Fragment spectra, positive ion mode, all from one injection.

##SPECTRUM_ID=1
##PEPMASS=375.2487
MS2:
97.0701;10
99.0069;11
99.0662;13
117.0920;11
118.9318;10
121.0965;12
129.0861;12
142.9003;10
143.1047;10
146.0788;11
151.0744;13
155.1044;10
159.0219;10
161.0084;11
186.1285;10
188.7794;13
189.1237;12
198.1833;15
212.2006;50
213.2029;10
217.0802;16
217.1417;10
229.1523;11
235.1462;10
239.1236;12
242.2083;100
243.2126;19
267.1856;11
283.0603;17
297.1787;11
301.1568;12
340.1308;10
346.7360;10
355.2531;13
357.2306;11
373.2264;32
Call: Fragments with one fitting formula: 121.0965 C4H13N2O2+, 99.0069 C4H3O3+. RT 4.1 min.

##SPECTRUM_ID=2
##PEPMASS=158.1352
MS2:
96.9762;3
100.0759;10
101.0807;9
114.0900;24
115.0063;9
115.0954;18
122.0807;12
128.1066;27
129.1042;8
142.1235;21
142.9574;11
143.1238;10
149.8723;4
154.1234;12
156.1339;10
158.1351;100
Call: No annotation. RT 4.2 min.

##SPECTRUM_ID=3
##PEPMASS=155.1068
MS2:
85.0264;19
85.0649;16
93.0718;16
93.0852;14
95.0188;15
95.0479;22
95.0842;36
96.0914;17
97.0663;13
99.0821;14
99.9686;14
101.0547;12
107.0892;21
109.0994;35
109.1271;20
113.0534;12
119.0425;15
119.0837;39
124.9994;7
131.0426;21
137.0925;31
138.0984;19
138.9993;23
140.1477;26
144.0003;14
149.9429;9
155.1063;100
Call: Ion formula C9H15O2+; adduct and structure open. RT 3.9 min.

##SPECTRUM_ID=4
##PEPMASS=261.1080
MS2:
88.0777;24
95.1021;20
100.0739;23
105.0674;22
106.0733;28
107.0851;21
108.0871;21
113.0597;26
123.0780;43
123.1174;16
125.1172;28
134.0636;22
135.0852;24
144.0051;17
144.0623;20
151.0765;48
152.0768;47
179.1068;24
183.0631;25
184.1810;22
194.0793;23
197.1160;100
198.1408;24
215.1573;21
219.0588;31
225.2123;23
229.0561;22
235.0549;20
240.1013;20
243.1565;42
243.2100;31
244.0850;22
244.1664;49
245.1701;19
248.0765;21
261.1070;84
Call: Best ion formula, uncertain: C13H18NaO4+. This ion alone may not settle the call. Some main peaks are unassigned, so the spectrum may be mixed. RT 4.2 min.

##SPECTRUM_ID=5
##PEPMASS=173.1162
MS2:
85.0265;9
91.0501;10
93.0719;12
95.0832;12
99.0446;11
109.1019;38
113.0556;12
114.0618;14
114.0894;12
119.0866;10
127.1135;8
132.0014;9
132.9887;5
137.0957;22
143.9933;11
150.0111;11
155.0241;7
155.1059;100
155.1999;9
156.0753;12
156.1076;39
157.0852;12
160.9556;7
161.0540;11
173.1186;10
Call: C9H17O3+; most likely C9H16O3 as [M+H]+. No structure assigned. A better scan would help confirm this. Estimated probability 0.84. RT 3.9 min.
Assigned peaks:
- m/z 99.0446 C5H7O2+ loss of C4H10O
- m/z 109.1019 C8H13+ loss of CH2O2 + H2O
- m/z 137.0957 C9H13O+ loss of 2 H2O
- m/z 155.1059 C9H15O2+ loss of H2O
- m/z 157.0852 C8H13O3+ loss of CH4
- m/z 173.1186 C9H17O3+ precursor

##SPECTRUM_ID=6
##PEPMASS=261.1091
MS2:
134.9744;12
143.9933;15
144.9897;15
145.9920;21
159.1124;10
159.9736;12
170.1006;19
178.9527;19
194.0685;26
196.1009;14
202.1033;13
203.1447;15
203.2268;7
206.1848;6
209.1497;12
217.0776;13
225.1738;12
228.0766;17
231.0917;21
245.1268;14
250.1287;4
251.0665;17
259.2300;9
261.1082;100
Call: Best ion formula, uncertain: C13H18NaO4+. This ion alone may not settle the call. Some main peaks are unassigned, so the spectrum may be mixed. RT 4.1 min.

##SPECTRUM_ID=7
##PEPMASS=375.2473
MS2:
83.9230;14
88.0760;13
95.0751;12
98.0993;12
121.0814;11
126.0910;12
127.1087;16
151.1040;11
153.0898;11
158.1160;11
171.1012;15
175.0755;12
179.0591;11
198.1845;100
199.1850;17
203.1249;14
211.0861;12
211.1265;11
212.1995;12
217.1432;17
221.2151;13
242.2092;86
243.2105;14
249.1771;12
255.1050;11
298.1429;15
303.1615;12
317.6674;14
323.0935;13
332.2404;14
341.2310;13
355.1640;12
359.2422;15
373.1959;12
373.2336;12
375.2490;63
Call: Best ion formula, uncertain: C18H35N2O6+. RT 4.1 min.

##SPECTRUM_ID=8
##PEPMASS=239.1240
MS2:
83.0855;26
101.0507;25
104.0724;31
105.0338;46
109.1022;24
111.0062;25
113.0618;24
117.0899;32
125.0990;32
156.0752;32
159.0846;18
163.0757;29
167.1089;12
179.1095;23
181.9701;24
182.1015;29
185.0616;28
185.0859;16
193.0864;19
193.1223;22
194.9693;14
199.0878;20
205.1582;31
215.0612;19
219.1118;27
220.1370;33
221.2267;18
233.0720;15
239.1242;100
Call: Best ion formula, uncertain: C11H20NaO4+. This ion alone may not settle the call. Some main peaks are unassigned, so the spectrum may be mixed. RT 4.3 min.

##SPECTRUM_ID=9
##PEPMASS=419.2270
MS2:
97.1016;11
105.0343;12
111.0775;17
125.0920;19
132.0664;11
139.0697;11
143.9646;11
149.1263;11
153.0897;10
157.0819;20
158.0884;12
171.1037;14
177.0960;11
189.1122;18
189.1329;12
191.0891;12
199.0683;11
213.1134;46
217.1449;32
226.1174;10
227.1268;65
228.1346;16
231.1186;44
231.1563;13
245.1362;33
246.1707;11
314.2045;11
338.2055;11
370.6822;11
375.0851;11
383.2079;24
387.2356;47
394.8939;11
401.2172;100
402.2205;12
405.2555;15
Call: Best ion formula, uncertain: C20H35O9+. A better scan would help confirm this. RT 4.3 min.

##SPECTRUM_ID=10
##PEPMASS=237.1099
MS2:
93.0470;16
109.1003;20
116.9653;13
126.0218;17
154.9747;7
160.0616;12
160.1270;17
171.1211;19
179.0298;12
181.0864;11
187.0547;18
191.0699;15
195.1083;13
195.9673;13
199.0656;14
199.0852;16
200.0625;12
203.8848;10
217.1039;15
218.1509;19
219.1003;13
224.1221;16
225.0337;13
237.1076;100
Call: Best ion formula, uncertain: C11H18NaO4+. This ion alone may not settle the call. Some main peaks are unassigned, so the spectrum may be mixed. RT 3.9 min.

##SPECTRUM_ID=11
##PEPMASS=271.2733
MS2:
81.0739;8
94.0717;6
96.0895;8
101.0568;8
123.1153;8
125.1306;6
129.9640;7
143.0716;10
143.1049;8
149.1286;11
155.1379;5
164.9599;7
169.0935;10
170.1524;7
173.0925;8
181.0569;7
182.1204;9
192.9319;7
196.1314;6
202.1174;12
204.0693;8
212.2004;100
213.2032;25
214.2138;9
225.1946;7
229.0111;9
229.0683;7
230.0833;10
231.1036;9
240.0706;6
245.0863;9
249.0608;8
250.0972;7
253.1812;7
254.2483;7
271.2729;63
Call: Tentatively putrescine-C12:0, CCCCCCCCCCCC(=O)NCCCCN or a related isomer (C16H34N2O, [M+H]+). Estimated probability 0.57. RT 4.3 min.
Assigned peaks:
- m/z 123.1153 C9H15+ loss of C7H20N2O
- m/z 170.1524 C10H20NO+ loss of C6H15N
- m/z 212.2004 C13H26NO+ loss of C3H9N
- m/z 254.2483 C16H32NO+ loss of NH3
- m/z 271.2729 C16H35N2O+ precursor

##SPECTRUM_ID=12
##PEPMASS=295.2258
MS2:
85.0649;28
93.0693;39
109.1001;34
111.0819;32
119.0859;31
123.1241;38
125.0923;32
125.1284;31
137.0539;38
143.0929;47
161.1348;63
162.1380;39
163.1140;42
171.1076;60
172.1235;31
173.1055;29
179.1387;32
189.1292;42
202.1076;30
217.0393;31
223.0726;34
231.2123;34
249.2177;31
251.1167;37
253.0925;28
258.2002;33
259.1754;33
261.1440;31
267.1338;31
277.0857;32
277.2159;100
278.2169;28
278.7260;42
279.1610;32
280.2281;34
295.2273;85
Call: Ion formula C18H31O3+; adduct and structure open. Some main peaks are unassigned, so the spectrum may be mixed. RT 4.3 min.

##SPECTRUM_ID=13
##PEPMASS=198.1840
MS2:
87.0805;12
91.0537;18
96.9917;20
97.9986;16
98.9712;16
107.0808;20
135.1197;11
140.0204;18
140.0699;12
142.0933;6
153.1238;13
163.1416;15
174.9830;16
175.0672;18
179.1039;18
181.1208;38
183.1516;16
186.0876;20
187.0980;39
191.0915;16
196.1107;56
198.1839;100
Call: Best ion formula, uncertain: C12H24NO+. A better scan would help confirm this. Some main peaks are unassigned, so the spectrum may be mixed. RT 4.1 min.

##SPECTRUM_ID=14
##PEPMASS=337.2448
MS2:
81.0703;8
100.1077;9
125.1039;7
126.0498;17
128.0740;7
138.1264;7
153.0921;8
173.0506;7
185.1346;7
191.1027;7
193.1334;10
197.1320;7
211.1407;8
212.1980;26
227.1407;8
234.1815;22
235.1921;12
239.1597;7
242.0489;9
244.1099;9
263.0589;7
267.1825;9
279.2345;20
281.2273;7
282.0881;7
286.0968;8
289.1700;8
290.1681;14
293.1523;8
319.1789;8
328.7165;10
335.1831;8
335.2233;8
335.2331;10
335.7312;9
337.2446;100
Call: Best ion formula, uncertain: C17H34N2NaO3+. This ion alone may not settle the call. RT 4.2 min.

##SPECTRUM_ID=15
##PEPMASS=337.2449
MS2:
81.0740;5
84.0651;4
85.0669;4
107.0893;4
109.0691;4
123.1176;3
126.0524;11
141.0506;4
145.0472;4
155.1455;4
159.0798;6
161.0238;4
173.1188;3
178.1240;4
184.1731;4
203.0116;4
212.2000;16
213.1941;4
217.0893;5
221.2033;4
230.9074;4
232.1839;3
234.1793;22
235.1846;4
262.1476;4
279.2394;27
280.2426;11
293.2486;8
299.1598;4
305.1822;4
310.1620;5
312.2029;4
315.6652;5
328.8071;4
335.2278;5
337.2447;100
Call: Ion formula C17H34N2NaO3+; adduct and structure open. This ion alone may not settle the call. RT 4.1 min.

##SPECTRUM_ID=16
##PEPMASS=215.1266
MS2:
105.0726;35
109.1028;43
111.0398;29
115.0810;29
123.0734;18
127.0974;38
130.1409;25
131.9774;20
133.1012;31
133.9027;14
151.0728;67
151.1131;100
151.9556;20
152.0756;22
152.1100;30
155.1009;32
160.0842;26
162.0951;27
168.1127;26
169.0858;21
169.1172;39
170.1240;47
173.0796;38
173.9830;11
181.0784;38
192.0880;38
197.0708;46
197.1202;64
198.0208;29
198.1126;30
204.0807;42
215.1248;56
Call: Neutral losses: C3H6 to 173.0796, C2H6O to 169.0858. RT 3.9 min.

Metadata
Sample origin: Homo sapiens
Mass spectrometer: maXis
Study design: Forensic study of skin chemistry from swabs of volunteers' hands (fingers and palm) and of their personal objects such as phones, keys and wallets. Samples come from many healthy volunteers, analysed by LC-MS/MS.
Sample metadata: extract: ethanol-water (1:1); method: C18 reverse phase, ESI positive, maXis Impact HD; material: skin swab, palm; clinical group: healthy
Data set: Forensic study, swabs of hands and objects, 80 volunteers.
Keywords: Forensic, Objects, Human habitat, Hands, Skin, Swab
MassIVE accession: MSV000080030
